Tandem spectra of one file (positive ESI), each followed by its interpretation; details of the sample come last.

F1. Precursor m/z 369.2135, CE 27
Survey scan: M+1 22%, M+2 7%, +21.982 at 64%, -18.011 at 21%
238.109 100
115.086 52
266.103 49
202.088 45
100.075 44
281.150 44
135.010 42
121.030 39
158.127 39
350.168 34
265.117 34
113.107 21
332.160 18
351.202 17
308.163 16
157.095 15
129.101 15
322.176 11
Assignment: Neutral losses: H2O to 351.202. Small ions: 129.101 C6H13N2O+, 115.086 C5H11N2O+, 113.107 C6H13N2+, 100.075 C5H10NO+. Retention time: 847 s.

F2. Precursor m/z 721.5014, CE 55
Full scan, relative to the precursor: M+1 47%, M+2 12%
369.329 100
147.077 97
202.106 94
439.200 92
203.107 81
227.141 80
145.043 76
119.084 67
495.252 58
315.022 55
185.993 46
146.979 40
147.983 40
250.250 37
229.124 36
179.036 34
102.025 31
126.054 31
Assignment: Small ions: 126.054 C6H8NO2+, 119.084 C9H11+. Retention time: 1234 s.

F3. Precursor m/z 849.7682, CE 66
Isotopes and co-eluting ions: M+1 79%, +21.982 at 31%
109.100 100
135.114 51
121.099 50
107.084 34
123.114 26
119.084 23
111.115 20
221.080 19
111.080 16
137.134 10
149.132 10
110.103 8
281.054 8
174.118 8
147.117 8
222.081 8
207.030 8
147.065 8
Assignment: Tentative composition C53H102NO6+. Retention time: 1054 s.

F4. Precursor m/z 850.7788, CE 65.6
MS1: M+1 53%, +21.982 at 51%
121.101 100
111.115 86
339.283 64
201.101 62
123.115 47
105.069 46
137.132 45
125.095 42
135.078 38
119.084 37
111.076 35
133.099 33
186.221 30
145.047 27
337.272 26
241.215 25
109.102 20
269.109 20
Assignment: Tentative composition C53H104NO6+. Estimated probability 0.57. Retention time: 1080 s.
Fragment ions: 105.069 C8H9+; 111.115 C8H15+; 119.084 C9H11+; 121.101 C9H13+; 123.115 C9H15+; 125.095 C8H13O+; 133.099 C10H13+; 135.078 C9H11O+; 137.132 C10H17+; 145.047 C6H9O4+; 186.221 C12H28N+; 337.272 C24H35N+•

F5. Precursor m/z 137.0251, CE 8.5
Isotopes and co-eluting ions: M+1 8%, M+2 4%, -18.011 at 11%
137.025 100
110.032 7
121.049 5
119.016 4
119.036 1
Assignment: Tentative composition C4H9O3S+. This scan alone may not settle the call. Retention time: 842 s.

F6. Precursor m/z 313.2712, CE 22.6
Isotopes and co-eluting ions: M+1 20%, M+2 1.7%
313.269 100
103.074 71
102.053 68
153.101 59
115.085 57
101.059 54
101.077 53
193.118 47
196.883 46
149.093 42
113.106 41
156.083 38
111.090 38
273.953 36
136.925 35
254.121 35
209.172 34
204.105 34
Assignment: Tentative composition C19H37O3+. Much of the strong signal is not assigned to this ion. Retention time: 597 s.

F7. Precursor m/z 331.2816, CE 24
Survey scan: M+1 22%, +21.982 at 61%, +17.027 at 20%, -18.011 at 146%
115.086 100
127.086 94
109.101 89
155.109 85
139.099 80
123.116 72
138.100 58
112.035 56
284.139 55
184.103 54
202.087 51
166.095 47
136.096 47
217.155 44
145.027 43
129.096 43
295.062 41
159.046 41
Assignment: Tentative composition C19H39O4+. Much of the strong signal is not assigned to this ion. Retention time: 602 s.

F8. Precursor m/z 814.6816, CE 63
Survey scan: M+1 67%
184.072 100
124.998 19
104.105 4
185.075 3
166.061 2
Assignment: Lipid SM 42:2;O2 (C47H93N2O6P, [M+H]+); chains and positions are not fixed. The selected precursor is its M+1 isotope peak. Estimated probability 0.93. Retention time: 1017 s.

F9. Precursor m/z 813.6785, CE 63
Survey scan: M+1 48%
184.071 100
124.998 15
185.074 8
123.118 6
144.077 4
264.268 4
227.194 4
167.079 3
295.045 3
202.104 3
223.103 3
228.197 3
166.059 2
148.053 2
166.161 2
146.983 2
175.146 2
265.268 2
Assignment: Tentatively the lipid SM 42:2;O2 (C47H93N2O6P, [M+H]+). The call may need more than this one scan. Estimated probability 0.64. Retention time: 1182 s.
Fragment ions: 184.071 C5H15NO4P+

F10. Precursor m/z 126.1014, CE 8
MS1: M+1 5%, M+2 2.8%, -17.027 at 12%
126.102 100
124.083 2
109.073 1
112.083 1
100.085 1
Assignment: Tentative composition C6H12N3+. Retention time: 1173 s.

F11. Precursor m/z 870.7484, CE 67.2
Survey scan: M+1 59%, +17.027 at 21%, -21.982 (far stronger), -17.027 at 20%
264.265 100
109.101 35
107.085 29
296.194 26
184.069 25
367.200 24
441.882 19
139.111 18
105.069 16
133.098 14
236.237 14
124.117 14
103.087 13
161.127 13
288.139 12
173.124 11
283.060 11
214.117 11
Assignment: Tentative composition C53H101NNaO6+. Another ion of the same compound would help confirm this. Estimated probability 0.76. Retention time: 1062 s.
Fragment ions: 105.069 C8H9+; 107.085 C8H11+; 109.101 C8H13+; 139.111 C9H15O+; 264.265 C16H35NNa+; 288.139 C11H23NNaO6+

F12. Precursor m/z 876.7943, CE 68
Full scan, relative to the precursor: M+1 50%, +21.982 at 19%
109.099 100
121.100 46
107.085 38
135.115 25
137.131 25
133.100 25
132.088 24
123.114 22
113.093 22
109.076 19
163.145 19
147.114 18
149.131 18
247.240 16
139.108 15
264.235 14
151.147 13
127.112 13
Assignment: Small ions: 151.147 C11H19+, 149.131 C11H17+, 137.131 C10H17+, 135.115 C10H15+, 133.100 C10H13+, 121.100 C9H13+. Retention time: 1098 s.

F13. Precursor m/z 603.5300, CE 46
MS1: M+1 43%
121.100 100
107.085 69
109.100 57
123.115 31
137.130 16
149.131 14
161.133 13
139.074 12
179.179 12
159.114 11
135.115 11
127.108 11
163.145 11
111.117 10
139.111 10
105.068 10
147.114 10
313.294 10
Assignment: Tentative composition C39H71O4+. Estimated probability 0.81. Retention time: 1063 s.
Fragment ions: 105.068 C8H9+; 107.085 C8H11+; 109.100 C8H13+; 121.100 C9H13+; 123.115 C9H15+; 135.115 C10H15+; 137.130 C10H17+; 139.074 C8H11O2+; 139.111 C9H15O+; 149.131 C11H17+

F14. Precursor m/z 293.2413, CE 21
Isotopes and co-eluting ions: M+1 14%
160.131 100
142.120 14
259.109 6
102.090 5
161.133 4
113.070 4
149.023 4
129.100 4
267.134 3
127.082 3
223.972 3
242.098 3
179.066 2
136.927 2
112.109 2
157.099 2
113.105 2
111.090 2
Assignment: [M+H]+ of C14H32N2O4; best candidate, uncertain: Edetol, CC(O)CN(CCN(CC(C)O)CC(C)O)CC(C)O. The call may need more than this one scan. Estimated probability 0.53. Retention time: 631 s.
Fragment ions: 102.090 C5H12NO+; 113.070 C5H9N2O+; 160.131 C8H18NO2+
Possible structures for C14H32N2O4 [M+H]+ (probability): 0.53 Edetol, CC(O)CN(CCN(CC(C)O)CC(C)O)CC(C)O; 0.47 none of these

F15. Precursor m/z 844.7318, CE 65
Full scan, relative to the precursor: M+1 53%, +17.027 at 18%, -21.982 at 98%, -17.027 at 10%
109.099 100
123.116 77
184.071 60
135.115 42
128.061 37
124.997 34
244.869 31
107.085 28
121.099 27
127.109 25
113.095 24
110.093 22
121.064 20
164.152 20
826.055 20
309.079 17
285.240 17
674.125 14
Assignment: Small ions: 135.115 C10H15+, 123.116 C9H15+, 113.095 C7H13O+. Retention time: 1051 s.

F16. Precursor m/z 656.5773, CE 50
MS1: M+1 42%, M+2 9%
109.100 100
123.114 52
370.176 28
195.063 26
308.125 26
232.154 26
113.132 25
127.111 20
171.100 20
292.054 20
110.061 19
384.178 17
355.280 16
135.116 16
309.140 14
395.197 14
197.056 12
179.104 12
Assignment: Tentative composition C39H78NO6+. Retention time: 1036 s.

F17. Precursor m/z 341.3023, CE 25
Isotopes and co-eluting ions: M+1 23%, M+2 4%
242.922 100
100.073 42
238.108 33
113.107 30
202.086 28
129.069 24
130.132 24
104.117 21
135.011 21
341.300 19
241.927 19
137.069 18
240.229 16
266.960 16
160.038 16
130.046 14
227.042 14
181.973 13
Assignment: Small ions: 137.069 C7H9N2O+, 129.069 C10H9+, 113.107 C6H13N2+, 104.117 C4H14N3+. Retention time: 601 s.

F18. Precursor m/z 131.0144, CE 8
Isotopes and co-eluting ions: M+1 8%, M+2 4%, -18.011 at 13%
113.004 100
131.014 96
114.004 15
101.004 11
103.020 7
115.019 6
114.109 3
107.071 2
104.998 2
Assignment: Neutral losses: H2O to 113.004, CH2O to 101.004. Retention time: 766 s.

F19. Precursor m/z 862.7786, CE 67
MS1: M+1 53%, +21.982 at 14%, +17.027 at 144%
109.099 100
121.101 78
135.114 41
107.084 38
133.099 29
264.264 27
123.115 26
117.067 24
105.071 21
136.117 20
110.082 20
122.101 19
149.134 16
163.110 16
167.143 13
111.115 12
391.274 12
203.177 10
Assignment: Small ions: 163.110 C11H15O+, 121.101 C9H13+, 111.115 C8H15+, 107.084 C8H11+. Retention time: 1061 s.

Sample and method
Organism or sample type: Homo sapiens
MS platform: Agilent 6550 QTOF
Method: HILIC positive mode
Clinical group: unexplained infertility
Material: follicular fluid
Sample: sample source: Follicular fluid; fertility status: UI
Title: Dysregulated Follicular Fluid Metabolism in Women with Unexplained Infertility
